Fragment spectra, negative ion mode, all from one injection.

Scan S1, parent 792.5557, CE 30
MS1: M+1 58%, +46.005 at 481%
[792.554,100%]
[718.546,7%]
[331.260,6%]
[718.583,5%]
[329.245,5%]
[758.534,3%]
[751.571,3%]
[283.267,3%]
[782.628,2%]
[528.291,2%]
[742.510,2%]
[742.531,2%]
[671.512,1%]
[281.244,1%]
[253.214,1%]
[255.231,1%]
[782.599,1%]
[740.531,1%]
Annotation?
Tentative composition C45H79NO8P-. Likely class: Glycerophospholipids. Confidence 0.85. Observed at 139 s.
Peaks: m/z 792.554 C45H79NO8P- (precursor); m/z 742.510 C44H73NO6P-; m/z 331.260 C22H35O2-; m/z 329.245 C22H33O2-; m/z 283.267 C18H35O2-; m/z 255.231 C16H31O2-; m/z 253.214 C16H29O2-

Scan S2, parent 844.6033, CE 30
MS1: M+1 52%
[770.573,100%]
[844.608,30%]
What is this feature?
Likely the lipid PC 36:2 (C44H84NO8P, [M+CH3COO]-). Confidence 0.88. Observed at 140 s.

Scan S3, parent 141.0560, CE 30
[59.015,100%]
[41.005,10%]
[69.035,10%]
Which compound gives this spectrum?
Ion C7H9O3-, likely [M-H]- of C7H10O3; structure open. Confidence 0.87. Observed at 134 s.
Peaks: m/z 69.035 C4H5O-; m/z 59.015 C2H3O2-

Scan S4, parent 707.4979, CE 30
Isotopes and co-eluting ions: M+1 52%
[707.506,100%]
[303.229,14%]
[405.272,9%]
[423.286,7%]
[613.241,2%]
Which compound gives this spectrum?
Tentatively the lipid PA O-38:5 (C41H73O7P, [M-H]-). A better scan would help confirm this. Confidence 0.61. Observed at 137 s.
Peaks: m/z 707.506 C41H72O7P- (precursor); m/z 423.286 C21H44O6P-; m/z 303.229 C20H31O2-

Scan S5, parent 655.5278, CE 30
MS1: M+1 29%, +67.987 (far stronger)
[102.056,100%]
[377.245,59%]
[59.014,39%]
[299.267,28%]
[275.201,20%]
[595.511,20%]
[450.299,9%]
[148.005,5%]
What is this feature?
Mass differences fit C2H4O2 to 595.511. Fragments with one fitting formula: 102.056 C4H8NO2-, 59.014 C2H3O2-. Ranked ion formulas (unconfirmed): C37H71N2O7-, score 0.15. Observed at 140 s.

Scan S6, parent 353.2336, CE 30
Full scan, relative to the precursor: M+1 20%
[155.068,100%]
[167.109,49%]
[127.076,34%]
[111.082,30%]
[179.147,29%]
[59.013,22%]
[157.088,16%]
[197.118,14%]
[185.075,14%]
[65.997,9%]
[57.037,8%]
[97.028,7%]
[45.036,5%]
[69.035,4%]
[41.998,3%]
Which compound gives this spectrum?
Tentative composition C20H33O5-. Likely class: Fatty Acyls. Confidence 0.64. Observed at 134 s.
Peaks: m/z 197.118 C11H17O3-; m/z 167.109 C10H15O2-; m/z 157.088 C8H13O3-; m/z 127.076 C7H11O2-; m/z 111.082 C7H11O-; m/z 97.028 C5H5O2-; m/z 69.035 C4H5O-; m/z 59.013 C2H3O2-; m/z 45.036 C2H5O-

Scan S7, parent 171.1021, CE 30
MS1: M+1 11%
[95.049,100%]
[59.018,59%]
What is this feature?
Ion C9H15O3-, likely [M-H]- of C9H16O3; structure open. A better scan would help confirm this. Confidence 0.89. Observed at 137 s.
Peaks: m/z 95.049 C6H7O-
Possible structures for C9H16O3 [M-H]- (probability): 0.35 FA 9:1+1O, O=CCCCCCCCC(=O)O; 0.07 4-oxononanoic acid, CCCCCC(=O)CCC(=O)O; 0.03 8-oxo-nonanoic acid, CC(=O)CCCCCCC(=O)O; 0.55 something else

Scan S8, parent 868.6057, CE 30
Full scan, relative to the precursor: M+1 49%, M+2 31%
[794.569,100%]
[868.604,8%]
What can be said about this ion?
Tentative composition C48H87NO10P-. Likely class: Glycerophospholipids. Confidence 0.82. Observed at 136 s.

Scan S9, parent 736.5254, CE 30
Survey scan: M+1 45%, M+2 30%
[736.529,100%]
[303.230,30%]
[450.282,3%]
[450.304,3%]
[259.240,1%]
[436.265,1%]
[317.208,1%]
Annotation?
Tentative composition C42H75NO7P-. Observed at 137 s.
Peaks: m/z 736.529 C42H75NO7P- (precursor); m/z 450.304 C22H45NO6P-; m/z 303.230 C20H31O2-; m/z 259.240 C19H31-

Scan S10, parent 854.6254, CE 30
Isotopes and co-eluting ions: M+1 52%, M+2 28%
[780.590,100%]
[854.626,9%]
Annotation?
Tentative composition C48H89NO9P-. Likely class: Glycerophospholipids. Confidence 0.84. Observed at 137 s.

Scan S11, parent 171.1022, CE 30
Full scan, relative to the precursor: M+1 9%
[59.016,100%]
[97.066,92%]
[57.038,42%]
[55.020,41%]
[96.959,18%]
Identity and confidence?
Ion formula C9H15O3-; adduct and structure open. Some main peaks are unassigned, so the spectrum may be mixed. Observed at 135 s.

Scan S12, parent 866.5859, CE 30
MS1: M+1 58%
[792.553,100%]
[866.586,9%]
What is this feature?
Likely the lipid PC 38:6 (C46H80NO8P, [M+CH3COO]-). What was isolated is the M+2 isotope of that ion. Confidence 0.72. Observed at 138 s.

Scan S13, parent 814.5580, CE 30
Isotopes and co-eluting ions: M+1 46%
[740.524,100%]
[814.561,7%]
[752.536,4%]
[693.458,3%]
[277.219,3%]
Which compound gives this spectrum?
Ion C44H81NO10P-, likely [M+CH3COO]- of C42H78NO8P; structure open. Likely class: Glycerophospholipids. Confidence 0.76. Observed at 140 s.

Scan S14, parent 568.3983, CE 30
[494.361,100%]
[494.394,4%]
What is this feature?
Ion C28H59NO8P-, likely [M+CH3COO]- of C26H56NO6P; structure open. Likely class: Glycerophospholipids. A better scan would help confirm this. Confidence 0.76. Observed at 138 s.
Peaks: m/z 494.394 C26H57NO5P-; m/z 494.361 C25H53NO6P-

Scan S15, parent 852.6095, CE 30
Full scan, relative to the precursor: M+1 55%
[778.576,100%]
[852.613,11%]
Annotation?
Likely the lipid PC O-38:5 (C46H84NO7P, [M+CH3COO]-). Confidence 0.78. Observed at 137 s.

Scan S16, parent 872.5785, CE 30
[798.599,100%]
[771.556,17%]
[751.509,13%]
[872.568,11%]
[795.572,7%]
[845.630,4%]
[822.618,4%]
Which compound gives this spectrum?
Tentative composition C48H84NNaO9P-. This ion alone may not settle the call. Observed at 140 s.

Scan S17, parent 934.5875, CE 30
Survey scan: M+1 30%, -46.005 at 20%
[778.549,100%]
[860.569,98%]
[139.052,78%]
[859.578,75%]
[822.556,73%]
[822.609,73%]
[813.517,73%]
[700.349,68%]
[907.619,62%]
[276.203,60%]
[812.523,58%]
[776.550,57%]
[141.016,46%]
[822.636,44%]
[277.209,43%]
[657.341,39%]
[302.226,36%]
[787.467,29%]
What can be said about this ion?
Tentative composition C51H85NO12P-. A better scan would help confirm this. Confidence 0.70. Observed at 135 s.
Peaks: m/z 700.349 C34H55NO12P-; m/z 657.341 C33H54O11P-; m/z 139.052 C4H12O3P-

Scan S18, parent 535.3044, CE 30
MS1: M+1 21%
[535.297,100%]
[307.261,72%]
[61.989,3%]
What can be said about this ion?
Likely the lipid LPG 20:2 (C26H49O9P, [M-H]-). Confidence 0.72. Observed at 134 s.
Peaks: m/z 535.297 C26H48O9P- (precursor); m/z 307.261 C20H35O2-

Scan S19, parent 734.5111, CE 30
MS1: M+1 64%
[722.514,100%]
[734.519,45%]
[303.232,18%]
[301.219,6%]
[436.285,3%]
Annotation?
Tentative composition C42H73NO7P-. Observed at 137 s.
Peaks: m/z 734.519 C42H73NO7P- (precursor); m/z 303.232 C20H31O2-; m/z 301.219 C20H29O2-

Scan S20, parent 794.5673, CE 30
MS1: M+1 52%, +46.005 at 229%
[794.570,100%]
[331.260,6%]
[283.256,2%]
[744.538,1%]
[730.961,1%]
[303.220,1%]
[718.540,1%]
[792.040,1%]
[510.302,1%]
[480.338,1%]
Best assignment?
Ion C45H81NO8P-, likely [M-H]- of C45H82NO8P; structure open. Observed at 139 s.

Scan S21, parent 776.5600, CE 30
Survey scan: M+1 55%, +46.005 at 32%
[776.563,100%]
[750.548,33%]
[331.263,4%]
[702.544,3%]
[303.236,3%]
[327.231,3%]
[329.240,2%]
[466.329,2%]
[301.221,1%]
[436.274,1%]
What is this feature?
Tentative composition C45H79NO7P-. A better scan would help confirm this. Confidence 0.72. Observed at 136 s.
Peaks: m/z 776.563 C45H79NO7P- (precursor); m/z 750.548 C43H77NO7P-; m/z 331.263 C22H35O2-; m/z 303.236 C20H31O2-

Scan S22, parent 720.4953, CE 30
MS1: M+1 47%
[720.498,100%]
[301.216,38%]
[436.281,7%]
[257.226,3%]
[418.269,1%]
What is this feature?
Tentatively the lipid PE O-36:6 (C41H72NO7P, [M-H]-). Confidence 0.52. Observed at 138 s.
Peaks: m/z 720.498 C41H71NO7P- (precursor); m/z 436.281 C21H43NO6P-; m/z 301.216 C20H29O2-; m/z 257.226 C19H29-

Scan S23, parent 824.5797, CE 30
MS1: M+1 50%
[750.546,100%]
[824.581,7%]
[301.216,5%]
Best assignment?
Tentatively the lipid PC O-36:5 (C44H80NO7P, [M+CH3COO]-). Confidence 0.57. Observed at 139 s.
Peaks: m/z 824.581 C46H83NO9P- (precursor); m/z 301.216 C20H29O2-

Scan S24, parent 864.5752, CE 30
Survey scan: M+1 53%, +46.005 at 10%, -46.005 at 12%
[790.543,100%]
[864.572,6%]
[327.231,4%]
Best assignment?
Ion formula C48H83NO10P-; adduct and structure open. Observed at 136 s.

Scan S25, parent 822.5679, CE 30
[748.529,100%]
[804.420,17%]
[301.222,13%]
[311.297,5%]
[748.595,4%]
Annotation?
Tentative composition C46H81NO9P-. This ion alone may not settle the call. Confidence 0.64. The spectrum may be mixed. Observed at 135 s.
Peaks: m/z 311.297 C20H39O2-

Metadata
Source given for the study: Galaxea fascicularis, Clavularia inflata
Mass spectrometer: ABI Sciex 6600 TripleTOF
Treatment: control (27 °C)
Time: 72 h
Material: whole coral holobiont
Method: HILIC, negative mode
Run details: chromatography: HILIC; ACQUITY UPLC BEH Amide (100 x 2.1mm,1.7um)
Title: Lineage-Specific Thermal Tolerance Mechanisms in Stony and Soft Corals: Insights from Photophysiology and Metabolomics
